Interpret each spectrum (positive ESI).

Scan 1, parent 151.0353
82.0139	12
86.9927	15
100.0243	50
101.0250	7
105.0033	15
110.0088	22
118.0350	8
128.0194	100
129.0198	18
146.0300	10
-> Probably not a sample metabolite as such: magnesium adduct ion, MgC5H7N2O2+. RT = 0.1 min

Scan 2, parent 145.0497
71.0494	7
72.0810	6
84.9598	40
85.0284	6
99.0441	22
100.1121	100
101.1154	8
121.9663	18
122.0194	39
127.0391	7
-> Mass differences fit CH2O2 to 99.0441. The ion is C6H9O4+. Some main peaks are unassigned, so the spectrum may be mixed. RT = 0.2 min

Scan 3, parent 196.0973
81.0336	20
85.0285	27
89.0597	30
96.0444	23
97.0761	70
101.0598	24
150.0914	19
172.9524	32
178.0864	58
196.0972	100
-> Mass differences fit H2O to 178.0864, CH2O2 to 150.0914. By mass alone: 101.0598 C5H9O2+, 89.0597 C4H9O2+, 85.0285 C4H5O2+. No confident formula. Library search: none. RT = 0.5 min

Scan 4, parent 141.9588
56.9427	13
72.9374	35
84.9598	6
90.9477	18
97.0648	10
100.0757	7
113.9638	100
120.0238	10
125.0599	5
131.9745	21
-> Likely inorganic or metal-containing ion. RT = 0.6 min

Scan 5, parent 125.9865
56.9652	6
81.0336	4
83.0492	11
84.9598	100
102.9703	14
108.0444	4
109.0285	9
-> Probably not a sample metabolite as such: calcium adduct ion, CaC3H4NO2+. RT = 0.6 min

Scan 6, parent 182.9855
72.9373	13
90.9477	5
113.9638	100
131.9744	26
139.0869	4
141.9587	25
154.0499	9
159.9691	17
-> Likely inorganic or metal-containing ion. RT = 0.6 min

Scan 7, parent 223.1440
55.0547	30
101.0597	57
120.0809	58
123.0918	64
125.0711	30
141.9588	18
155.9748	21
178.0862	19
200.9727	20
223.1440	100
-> Mass differences fit C2H7N to 178.0862. Best ion formula, uncertain: C12H19N2O2+. RT = 0.6 min

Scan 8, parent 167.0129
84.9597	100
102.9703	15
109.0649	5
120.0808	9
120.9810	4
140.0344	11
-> Probably not a sample metabolite as such: calcium adduct ion, CaC5H7N2O2+. RT = 0.6 min

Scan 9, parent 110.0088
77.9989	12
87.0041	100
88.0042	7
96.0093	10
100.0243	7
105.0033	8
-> Probably not a sample metabolite as such: magnesium adduct ion, MgC3H4NO2+. RT = 0.6 min

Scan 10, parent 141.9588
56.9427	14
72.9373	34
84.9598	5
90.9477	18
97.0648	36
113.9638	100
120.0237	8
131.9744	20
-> Probably not a sample metabolite as such: iron adduct ion, FeC3H4NO2+. RT = 0.7 min

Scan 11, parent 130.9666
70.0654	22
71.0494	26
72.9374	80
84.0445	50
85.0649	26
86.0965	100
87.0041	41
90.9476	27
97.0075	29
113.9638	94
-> Probably not a sample metabolite as such: iron adduct ion, FeC2H5NO2+. RT = 0.8 min

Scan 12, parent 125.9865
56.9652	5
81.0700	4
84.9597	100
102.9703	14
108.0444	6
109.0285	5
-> Probably not a sample metabolite as such: calcium adduct ion, CaC3H4NO2+. RT = 0.8 min

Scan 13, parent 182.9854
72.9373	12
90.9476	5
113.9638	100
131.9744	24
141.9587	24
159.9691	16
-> Likely inorganic or metal-containing ion. RT = 0.8 min

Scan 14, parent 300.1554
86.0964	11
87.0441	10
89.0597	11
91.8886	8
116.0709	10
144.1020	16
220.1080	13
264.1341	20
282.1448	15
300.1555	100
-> Mass differences fit H2O to 282.1448, 2 H2O to 264.1341. C13H22N3O5+; most likely C13H21N3O5 as [M+H]+. No structure assigned. A better scan would help confirm this. RT = 0.9 min

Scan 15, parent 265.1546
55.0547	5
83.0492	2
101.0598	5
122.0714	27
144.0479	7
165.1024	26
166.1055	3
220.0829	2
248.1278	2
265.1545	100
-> Best ion formula, uncertain: C14H21N2O3+. A better scan would help confirm this. RT = 0.9 min

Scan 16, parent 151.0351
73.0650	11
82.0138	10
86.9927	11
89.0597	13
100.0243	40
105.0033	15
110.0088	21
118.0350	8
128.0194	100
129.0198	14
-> Probably not a sample metabolite as such: magnesium adduct ion, MgC5H7N2O2+. RT = 0.9 min

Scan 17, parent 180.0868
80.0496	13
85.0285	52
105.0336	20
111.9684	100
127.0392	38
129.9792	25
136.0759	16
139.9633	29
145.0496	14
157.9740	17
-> Mass differences fit H2O + NH3 to 145.0496. C6H14NO5+; most likely C6H10O5 as [M+NH4]+. No structure assigned. Some main peaks are unassigned, so the spectrum may be mixed. RT = 0.9 min

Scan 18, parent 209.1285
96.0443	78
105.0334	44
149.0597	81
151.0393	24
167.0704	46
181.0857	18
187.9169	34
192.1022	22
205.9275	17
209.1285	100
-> Mass differences fit NH3 to 192.1022. Best ion formula, uncertain: C11H17N2O2+. RT = 0.9 min

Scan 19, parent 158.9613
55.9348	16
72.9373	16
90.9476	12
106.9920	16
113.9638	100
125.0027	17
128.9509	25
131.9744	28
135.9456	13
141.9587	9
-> Likely inorganic or metal-containing ion. RT = 0.9 min

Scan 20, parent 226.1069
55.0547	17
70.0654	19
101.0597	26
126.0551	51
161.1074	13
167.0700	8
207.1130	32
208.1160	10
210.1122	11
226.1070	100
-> C11H16NO4+; most likely C11H15NO4 as [M+H]+. No structure assigned. RT = 1.0 min.
Chance of each structure for C11H15NO4 [M+H]+: 5-(3-hydroxy-2-methyl-4-oxo-1-pyridinyl)pentanoic acid, Cc1c(O)c(=O)ccn1CCCCC(=O)O, p=0.16 | not listed, p=0.84

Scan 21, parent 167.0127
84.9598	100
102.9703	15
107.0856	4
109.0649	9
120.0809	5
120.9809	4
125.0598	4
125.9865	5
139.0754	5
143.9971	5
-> Likely inorganic or metal-containing ion. RT = 1.0 min

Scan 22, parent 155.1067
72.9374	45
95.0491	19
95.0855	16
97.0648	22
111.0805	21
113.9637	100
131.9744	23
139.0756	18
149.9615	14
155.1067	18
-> Mass differences fit C2H4O2 to 95.0855. C9H15O2+; most likely C9H14O2 as [M+H]+. No structure assigned. Some main peaks are unassigned, so the spectrum may be mixed. RT = 1.0 min

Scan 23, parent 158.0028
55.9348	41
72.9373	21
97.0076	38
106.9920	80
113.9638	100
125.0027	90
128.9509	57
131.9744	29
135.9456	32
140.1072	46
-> Probably not a sample metabolite as such: iron adduct ion, FeC5H10O2+. RT = 1.0 min

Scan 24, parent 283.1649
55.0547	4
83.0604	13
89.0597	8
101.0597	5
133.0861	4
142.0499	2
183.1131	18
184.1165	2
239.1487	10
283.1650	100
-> Best ion formula, uncertain: C14H23N2O4+. Another ion of the same compound would help confirm this. RT = 1.0 min

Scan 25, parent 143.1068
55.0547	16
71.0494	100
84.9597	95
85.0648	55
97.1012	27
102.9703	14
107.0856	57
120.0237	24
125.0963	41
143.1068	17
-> Mass differences fit H2O to 125.0963, 2 H2O to 107.0856, CH2O2 to 97.1012. C8H15O2+; most likely C8H14O2 as [M+H]+. No structure assigned. RT = 1.1 min

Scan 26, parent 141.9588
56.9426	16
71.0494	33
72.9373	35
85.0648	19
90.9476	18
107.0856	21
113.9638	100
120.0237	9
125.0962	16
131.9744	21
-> Probably not a sample metabolite as such: iron adduct ion, FeC3H4NO2+. RT = 1.1 min

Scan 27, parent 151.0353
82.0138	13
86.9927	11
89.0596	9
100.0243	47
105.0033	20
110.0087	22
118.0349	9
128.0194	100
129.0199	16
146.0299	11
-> Probably not a sample metabolite as such: magnesium adduct ion, MgC5H7N2O2+. RT = 1.1 min

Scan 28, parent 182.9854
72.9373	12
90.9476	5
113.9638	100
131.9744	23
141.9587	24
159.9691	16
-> Likely inorganic or metal-containing ion. RT = 1.1 min

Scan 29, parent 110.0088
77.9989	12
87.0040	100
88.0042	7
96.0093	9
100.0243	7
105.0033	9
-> Probably not a sample metabolite as such: magnesium adduct ion, MgC3H4NO2+. RT = 1.1 min

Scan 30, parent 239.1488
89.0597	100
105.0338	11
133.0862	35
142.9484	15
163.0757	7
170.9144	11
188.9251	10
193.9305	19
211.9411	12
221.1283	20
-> [M+H]+ of C10H22O6; a weak lead is pentaethylene glycol, OCCOCCOCCOCCOCCO or something close to it. Likely class: Organooxygen compounds. RT = 1.1 min.
Chance of each structure for C10H22O6 [M+H]+: pentaethylene glycol, OCCOCCOCCOCCOCCO, p=0.43 | not listed, p=0.57
